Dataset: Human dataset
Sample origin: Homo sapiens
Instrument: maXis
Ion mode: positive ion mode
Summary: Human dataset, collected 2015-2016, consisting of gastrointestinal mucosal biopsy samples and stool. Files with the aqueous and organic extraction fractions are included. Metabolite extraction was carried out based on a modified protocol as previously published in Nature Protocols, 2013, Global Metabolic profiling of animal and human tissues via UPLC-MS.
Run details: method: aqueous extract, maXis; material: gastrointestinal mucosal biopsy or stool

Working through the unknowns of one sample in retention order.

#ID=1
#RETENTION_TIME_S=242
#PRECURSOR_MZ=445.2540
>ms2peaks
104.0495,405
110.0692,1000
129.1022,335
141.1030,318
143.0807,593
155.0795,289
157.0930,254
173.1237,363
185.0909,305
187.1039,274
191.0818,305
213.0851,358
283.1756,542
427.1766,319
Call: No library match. Formula: undetermined. Low-mass fragments fit 143.0807 C6H11N2O2+, 104.0495 C7H6N+.

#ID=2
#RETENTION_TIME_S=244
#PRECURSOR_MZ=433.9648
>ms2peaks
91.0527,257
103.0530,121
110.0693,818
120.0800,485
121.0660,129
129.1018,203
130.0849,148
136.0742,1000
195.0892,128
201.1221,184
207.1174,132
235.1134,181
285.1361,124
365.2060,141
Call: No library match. Formula: undetermined. Low-mass fragments fit 120.0800 C8H10N+, 103.0530 C8H7+.

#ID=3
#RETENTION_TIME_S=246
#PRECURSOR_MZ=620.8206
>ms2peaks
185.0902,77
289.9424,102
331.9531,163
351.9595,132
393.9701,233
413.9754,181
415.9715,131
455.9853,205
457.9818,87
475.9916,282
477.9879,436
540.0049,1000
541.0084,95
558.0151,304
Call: Reads as inorganic or metal-containing ion.

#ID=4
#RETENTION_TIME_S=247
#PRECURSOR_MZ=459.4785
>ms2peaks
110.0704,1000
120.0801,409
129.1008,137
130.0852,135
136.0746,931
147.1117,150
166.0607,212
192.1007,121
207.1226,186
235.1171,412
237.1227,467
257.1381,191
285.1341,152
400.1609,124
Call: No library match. Formula: undetermined. Low-mass fragments fit 147.1117 C6H15N2O2+, 120.0801 C8H10N+, 110.0704 C5H8N3+.

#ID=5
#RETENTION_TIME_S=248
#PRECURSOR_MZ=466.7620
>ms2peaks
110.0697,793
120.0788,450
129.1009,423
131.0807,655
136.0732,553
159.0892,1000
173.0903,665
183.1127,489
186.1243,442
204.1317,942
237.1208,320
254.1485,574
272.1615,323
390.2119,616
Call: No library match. Formula: undetermined. Low-mass fragments fit 173.0903 C7H13N2O3+, 131.0807 C5H11N2O2+.

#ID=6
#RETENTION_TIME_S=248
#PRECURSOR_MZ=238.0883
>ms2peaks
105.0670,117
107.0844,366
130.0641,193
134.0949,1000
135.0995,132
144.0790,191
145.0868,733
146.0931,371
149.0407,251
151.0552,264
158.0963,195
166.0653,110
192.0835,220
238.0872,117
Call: Tentative composition C12H16NO2S+. The call may need more than this one scan.
Peaks:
  107.0844 C8H11+
  130.0641 C9H8N+
  134.0949 C9H12N+
  144.0790 C10H10N+ (C2H6O2S lost)
  145.0868 C10H11N+•
  149.0407 C9H9S+ (C3H7NO2 lost)
  158.0963 C11H12N+ (CH4O2S lost)
  192.0835 C11H14NS+ (CH2O2 lost)
  238.0872 C12H16NO2S+ (precursor)
Possible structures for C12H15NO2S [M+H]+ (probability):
  2-(3,4-dimethylphenyl)-1,3-thiazolidine-4-carboxylic acid, Cc1ccc(C2NC(C(=O)O)CS2)cc1C (10%)
  2-(3,5-dimethylphenyl)-1,3-thiazolidine-4-carboxylic acid, Cc1cc(C)cc(C2NC(C(=O)O)CS2)c1 (10%)
  not listed (80%)

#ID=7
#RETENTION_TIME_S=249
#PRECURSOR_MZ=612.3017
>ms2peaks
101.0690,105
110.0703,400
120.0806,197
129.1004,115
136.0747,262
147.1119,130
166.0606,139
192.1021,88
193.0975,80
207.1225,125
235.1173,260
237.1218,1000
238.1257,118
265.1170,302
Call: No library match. Formula: undetermined. Low-mass fragments fit 147.1119 C6H15N2O2+, 136.0747 C8H10NO+, 120.0806 C8H10N+, 110.0703 C5H8N3+.

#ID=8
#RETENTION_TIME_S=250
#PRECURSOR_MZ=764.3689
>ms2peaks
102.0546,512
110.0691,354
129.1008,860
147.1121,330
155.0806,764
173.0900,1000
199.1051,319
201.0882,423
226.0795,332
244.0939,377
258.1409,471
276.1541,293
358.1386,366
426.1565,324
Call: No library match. Formula: undetermined. Low-mass fragments fit 155.0806 C7H11N2O2+, 147.1121 C6H15N2O2+, 102.0546 C4H8NO2+.

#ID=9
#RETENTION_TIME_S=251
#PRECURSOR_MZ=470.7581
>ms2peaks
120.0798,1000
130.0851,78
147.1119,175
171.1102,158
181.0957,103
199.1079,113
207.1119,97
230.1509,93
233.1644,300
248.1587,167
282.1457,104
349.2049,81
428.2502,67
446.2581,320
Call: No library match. Formula: undetermined. Low-mass fragments fit 147.1119 C6H15N2O2+, 120.0798 C8H10N+.

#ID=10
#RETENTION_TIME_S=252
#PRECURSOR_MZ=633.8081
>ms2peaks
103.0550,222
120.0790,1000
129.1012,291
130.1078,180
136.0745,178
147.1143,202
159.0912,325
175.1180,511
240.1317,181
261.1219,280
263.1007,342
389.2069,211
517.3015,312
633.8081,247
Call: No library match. Formula: undetermined. Low-mass fragments fit 159.0912 C10H11N2+.

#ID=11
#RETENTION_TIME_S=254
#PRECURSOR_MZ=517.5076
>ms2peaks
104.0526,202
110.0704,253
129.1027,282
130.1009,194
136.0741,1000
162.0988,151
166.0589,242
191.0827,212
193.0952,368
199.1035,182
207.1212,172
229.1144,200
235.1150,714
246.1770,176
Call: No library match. Formula: undetermined. Low-mass fragments fit 110.0704 C5H8N3+.

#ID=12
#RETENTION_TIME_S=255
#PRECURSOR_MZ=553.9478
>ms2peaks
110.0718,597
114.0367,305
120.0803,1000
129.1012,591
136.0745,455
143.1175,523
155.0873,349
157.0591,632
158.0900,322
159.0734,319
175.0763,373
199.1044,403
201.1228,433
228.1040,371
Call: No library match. Formula: undetermined. Low-mass fragments fit 157.0591 C6H9N2O3+, 143.1175 C7H15N2O+, 120.0803 C8H10N+.

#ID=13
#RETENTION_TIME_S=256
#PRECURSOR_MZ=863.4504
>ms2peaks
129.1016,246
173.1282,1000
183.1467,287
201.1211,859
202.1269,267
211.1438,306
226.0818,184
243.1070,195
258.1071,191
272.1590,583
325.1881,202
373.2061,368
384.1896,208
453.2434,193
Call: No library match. Formula: undetermined.

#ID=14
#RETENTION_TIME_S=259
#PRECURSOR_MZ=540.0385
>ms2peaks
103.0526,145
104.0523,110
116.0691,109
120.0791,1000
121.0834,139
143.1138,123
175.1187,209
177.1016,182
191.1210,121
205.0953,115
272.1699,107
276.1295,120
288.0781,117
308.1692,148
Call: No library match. Formula: undetermined.

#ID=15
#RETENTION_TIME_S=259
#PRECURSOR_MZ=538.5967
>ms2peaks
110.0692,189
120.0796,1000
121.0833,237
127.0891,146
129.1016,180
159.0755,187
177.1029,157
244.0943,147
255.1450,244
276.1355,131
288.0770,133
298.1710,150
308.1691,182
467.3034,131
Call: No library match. Formula: undetermined. Low-mass fragments fit 159.0755 C6H11N2O3+, 120.0796 C8H10N+.

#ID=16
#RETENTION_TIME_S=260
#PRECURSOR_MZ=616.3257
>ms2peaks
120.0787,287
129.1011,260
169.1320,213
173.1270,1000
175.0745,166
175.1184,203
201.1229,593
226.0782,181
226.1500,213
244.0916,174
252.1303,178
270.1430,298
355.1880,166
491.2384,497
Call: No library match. Formula: undetermined.

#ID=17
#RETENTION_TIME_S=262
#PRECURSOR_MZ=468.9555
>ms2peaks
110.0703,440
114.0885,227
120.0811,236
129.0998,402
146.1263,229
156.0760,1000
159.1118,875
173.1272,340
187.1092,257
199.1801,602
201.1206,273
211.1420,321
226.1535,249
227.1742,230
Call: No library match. Formula: undetermined. Low-mass fragments fit 159.1118 C7H15N2O2+, 110.0703 C5H8N3+.

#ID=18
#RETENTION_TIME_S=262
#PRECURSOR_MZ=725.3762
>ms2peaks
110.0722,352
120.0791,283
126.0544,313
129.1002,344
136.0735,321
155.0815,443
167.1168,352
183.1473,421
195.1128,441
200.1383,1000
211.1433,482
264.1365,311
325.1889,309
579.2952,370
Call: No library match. Formula: undetermined. Low-mass fragments fit 167.1168 C9H15N2O+, 126.0544 C6H8NO2+.

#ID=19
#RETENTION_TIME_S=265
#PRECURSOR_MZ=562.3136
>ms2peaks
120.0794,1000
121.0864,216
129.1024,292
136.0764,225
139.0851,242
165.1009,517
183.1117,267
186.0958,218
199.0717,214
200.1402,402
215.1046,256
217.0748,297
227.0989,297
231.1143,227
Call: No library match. Formula: undetermined. Low-mass fragments fit 120.0794 C8H10N+.

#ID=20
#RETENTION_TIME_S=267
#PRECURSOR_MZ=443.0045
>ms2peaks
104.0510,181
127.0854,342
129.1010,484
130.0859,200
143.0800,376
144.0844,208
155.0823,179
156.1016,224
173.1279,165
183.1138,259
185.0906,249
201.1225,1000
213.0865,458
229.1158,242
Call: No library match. Formula: undetermined. Low-mass fragments fit 156.1016 C8H14NO2+, 143.0800 C6H11N2O2+, 130.0859 C6H12NO2+.

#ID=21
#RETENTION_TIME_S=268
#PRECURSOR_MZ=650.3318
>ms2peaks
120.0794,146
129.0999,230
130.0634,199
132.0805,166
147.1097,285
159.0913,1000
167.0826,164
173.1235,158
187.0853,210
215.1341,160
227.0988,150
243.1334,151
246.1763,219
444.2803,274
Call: Tentative composition C38H44N5O5+.
Peaks:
  120.0794 C8H10N+
  130.0634 C9H8N+
  132.0805 C9H10N+
  159.0913 C10H11N2+
  187.0853 C11H11N2O+
  227.0988 C8H13N5O3+•
  243.1334 C11H19N2O4+
  444.2803 C34H36+•

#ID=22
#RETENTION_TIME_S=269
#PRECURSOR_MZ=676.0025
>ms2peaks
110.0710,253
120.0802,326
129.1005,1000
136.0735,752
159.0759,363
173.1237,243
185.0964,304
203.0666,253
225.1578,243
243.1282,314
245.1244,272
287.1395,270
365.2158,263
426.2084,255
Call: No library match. Formula: undetermined. Low-mass fragments fit 159.0759 C6H11N2O3+, 120.0802 C8H10N+.

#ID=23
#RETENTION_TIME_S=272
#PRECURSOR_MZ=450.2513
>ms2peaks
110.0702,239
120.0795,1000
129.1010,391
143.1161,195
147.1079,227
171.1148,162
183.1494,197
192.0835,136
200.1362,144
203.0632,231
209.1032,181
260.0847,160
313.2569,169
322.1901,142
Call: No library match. Formula: undetermined. Low-mass fragments fit 120.0795 C8H10N+, 110.0702 C5H8N3+.

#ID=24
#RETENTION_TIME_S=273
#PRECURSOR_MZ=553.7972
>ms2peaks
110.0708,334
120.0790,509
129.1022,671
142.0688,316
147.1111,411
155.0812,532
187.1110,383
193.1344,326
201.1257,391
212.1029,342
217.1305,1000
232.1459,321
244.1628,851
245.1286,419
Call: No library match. Formula: undetermined. Low-mass fragments fit 110.0708 C5H8N3+.

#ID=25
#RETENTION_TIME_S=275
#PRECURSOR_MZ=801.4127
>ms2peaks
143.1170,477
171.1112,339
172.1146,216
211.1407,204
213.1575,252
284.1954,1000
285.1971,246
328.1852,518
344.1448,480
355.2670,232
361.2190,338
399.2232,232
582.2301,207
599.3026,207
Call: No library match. Formula: undetermined. Low-mass fragments fit 143.1170 C7H15N2O+.

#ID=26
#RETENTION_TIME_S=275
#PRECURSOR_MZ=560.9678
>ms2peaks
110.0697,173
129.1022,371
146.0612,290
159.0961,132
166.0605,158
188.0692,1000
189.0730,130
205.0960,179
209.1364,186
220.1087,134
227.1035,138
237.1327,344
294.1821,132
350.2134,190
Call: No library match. Formula: undetermined.

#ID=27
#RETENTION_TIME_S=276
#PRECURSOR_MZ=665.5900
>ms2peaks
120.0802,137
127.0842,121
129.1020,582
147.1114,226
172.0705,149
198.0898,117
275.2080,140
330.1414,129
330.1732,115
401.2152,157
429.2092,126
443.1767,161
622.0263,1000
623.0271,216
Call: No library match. Formula: undetermined. Low-mass fragments fit 172.0705 C6H10N3O3+, 147.1114 C6H15N2O2+, 120.0802 C8H10N+.

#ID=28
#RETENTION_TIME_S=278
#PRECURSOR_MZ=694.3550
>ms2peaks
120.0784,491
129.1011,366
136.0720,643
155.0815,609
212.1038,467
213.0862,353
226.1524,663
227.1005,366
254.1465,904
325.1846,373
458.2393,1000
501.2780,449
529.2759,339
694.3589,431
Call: C35H48N7O8+; most likely C35H47N7O8 as [M+H]+. No structure assigned. This scan alone may not settle the call.
Peaks:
  155.0815 C7H11N2O2+
  226.1524 C9H18N6O+•
  227.1005 C10H15N2O4+
  501.2780 C25H37N6O5+
  694.3589 C35H48N7O8+ (precursor)
Possible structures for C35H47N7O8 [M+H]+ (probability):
  CC(NC(=O)C(NC(=O)CNC(=O)C1CCCN1C(=O)CNC(=O)C(N)Cc1ccccc1)C(C)C)C(=O)NC(Cc1ccccc1)C(=O)O (in silico) (18%)
  not listed (82%)

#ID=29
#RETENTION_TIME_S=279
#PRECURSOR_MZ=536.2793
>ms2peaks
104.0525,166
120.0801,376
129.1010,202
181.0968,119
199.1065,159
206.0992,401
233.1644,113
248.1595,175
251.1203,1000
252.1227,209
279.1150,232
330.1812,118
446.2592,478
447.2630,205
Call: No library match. Formula: undetermined. Low-mass fragments fit 120.0801 C8H10N+.
